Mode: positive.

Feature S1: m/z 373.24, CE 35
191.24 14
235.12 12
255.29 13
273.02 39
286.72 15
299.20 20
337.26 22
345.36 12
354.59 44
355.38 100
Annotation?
Tentative composition C23H33O4+. This ion alone may not settle the call. Eluted at 83.6 min.

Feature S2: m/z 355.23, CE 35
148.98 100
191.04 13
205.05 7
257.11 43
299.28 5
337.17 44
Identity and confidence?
Composition C23H31O3+; not identified further. This scan alone may not settle the call. Eluted at 83.5 min.

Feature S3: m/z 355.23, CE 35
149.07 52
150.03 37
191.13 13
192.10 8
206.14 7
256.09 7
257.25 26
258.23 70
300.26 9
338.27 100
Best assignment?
Composition C23H31O3+; not identified further. This scan alone may not settle the call. Eluted at 83.0 min.

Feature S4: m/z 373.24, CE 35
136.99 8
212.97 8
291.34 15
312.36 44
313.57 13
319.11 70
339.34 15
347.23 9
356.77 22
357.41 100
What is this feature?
Composition C23H33O4+; not identified further. This scan alone may not settle the call. Eluted at 83.4 min.

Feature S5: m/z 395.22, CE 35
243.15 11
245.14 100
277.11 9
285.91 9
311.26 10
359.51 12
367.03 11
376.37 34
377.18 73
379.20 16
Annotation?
Composition C23H32NaO4+; not identified further. This ion alone may not settle the call. Eluted at 83.0 min.

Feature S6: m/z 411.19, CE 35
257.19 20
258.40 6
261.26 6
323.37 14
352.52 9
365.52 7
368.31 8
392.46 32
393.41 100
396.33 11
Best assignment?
Composition C23H32KO4+; not identified further. This ion alone may not settle the call. Eluted at 83.1 min.

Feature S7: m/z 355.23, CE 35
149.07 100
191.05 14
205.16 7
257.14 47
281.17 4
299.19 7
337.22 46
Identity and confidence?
Composition C23H31O3+; not identified further. This scan alone may not settle the call. Eluted at 83.5 min.

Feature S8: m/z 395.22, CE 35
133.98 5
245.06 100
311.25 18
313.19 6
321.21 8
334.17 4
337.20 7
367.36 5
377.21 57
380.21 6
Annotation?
Composition C23H32NaO4+; not identified further. This ion alone may not settle the call. Eluted at 83.0 min.

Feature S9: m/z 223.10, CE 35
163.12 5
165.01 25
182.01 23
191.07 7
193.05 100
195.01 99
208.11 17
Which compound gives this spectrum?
Tentative composition C12H15O4+. This spectrum alone may not be enough to confirm it. Eluted at 83.2 min.

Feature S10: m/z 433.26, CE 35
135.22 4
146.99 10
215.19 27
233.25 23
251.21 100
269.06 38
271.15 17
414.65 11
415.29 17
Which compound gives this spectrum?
Tentative composition C25H37O6+. This scan alone may not settle the call. Eluted at 83.7 min.

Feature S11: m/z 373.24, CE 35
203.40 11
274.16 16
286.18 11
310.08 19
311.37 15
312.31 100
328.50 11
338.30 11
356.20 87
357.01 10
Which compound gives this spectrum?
Composition C23H33O4+; not identified further. This scan alone may not settle the call. Eluted at 83.5 min.

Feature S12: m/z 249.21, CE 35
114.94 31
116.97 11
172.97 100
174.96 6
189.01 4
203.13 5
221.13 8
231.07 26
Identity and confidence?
Tentative composition C13H29O4+. This spectrum alone may not be enough to confirm it. Eluted at 83.7 min.

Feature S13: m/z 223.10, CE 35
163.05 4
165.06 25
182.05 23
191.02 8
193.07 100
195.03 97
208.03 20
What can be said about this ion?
Tentative composition C12H15O4+. This spectrum alone may not be enough to confirm it. Eluted at 83.3 min.

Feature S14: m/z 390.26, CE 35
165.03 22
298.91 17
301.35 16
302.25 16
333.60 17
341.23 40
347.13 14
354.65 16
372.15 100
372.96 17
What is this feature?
Tentative composition C23H36NO4+. This scan alone may not settle the call. Eluted at 83.0 min.

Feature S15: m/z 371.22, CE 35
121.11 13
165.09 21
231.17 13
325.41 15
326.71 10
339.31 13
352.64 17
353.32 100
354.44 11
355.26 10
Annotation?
Tentative composition C23H31O4+. This spectrum alone may not be enough to confirm it. Eluted at 83.6 min.

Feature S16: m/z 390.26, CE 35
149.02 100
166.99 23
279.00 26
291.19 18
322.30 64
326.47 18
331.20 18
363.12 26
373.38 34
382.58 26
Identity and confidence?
Composition C23H36NO4+; not identified further. This ion alone may not settle the call. Eluted at 83.0 min.

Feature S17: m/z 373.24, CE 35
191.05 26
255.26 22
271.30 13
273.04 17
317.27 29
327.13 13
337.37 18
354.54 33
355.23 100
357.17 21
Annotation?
Composition C23H33O4+; not identified further. This scan alone may not settle the call. Eluted at 83.0 min.

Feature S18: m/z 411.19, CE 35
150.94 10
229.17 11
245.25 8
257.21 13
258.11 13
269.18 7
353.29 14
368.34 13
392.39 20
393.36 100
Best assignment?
Composition C23H32KO4+; not identified further. This ion alone may not settle the call. Eluted at 83.1 min.

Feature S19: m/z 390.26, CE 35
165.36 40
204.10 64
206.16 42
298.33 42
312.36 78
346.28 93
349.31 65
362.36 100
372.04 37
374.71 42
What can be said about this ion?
Composition C23H36NO4+; not identified further. This ion alone may not settle the call. Eluted at 83.5 min.

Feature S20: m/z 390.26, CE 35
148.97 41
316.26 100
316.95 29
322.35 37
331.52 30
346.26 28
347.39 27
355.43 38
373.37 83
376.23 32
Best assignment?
Composition C23H36NO4+; not identified further. This ion alone may not settle the call. Eluted at 83.1 min.

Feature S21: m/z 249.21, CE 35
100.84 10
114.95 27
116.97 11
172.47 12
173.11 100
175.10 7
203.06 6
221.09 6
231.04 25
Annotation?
Tentative composition C13H29O4+. This spectrum alone may not be enough to confirm it. Eluted at 83.7 min.

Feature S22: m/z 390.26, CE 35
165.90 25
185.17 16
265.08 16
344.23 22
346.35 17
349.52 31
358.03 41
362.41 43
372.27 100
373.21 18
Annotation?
Composition C23H36NO4+; not identified further. This ion alone may not settle the call. Eluted at 83.5 min.

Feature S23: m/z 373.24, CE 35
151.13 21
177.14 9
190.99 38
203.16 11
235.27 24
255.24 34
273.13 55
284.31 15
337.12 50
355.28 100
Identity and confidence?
Tentative composition C23H33O4+. This ion alone may not settle the call. Eluted at 83.1 min.

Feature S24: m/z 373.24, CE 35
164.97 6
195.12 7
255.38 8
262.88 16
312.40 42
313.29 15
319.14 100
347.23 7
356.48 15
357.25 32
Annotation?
Composition C23H33O4+; not identified further. This ion alone may not settle the call. Eluted at 83.4 min.

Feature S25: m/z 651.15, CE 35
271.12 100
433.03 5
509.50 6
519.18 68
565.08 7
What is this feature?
Tentative composition C29H31O17+. This spectrum alone may not be enough to confirm it. Eluted at 83.7 min.

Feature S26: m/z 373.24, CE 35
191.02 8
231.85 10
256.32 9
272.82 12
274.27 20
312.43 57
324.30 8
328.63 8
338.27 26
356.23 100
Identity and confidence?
Composition C23H33O4+; not identified further. This scan alone may not settle the call. Eluted at 83.5 min.

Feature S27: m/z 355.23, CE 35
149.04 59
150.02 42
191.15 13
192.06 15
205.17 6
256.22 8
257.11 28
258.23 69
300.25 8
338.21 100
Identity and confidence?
Composition C23H31O3+; not identified further. This scan alone may not settle the call. Eluted at 83.0 min.

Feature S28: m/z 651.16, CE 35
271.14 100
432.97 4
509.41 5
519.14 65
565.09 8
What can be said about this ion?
Tentative composition C29H31O17+. This spectrum alone may not be enough to confirm it. Eluted at 83.6 min.

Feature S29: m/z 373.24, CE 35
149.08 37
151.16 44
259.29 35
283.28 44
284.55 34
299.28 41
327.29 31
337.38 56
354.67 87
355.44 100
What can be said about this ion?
Composition C23H33O4+; not identified further. This scan alone may not settle the call. Eluted at 83.0 min.

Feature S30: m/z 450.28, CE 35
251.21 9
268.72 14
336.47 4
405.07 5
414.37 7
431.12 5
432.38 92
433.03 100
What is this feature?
Tentative composition C25H40NO6+. This ion alone may not settle the call. Eluted at 83.7 min.

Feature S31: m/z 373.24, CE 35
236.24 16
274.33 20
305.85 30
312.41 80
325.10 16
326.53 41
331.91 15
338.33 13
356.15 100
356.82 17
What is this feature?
Tentative composition C23H33O4+. This ion alone may not settle the call. Eluted at 83.6 min.

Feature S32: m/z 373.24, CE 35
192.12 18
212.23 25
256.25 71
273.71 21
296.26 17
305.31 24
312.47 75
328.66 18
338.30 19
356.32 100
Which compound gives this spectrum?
Tentative composition C23H33O4+. This ion alone may not settle the call. Eluted at 83.0 min.

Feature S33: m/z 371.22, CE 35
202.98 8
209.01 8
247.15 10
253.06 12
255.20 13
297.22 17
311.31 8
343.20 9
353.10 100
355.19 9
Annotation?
Tentative composition C23H31O4+. This spectrum alone may not be enough to confirm it. Eluted at 83.5 min.

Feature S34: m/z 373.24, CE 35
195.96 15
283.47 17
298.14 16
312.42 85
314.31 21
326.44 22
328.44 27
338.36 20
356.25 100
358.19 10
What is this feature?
Composition C23H33O4+; not identified further. This scan alone may not settle the call. Eluted at 83.0 min.

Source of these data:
Listed for the study as a whole: Petroselinum crispum, blank sample
Instrument: LTQ-FT (Thermo Fisher Scientific)
Sample: tissue: shoot; cultivar: Paramount; organism: Petroselinum crispum
Data set: LC-MS analysis of parsley
Accession: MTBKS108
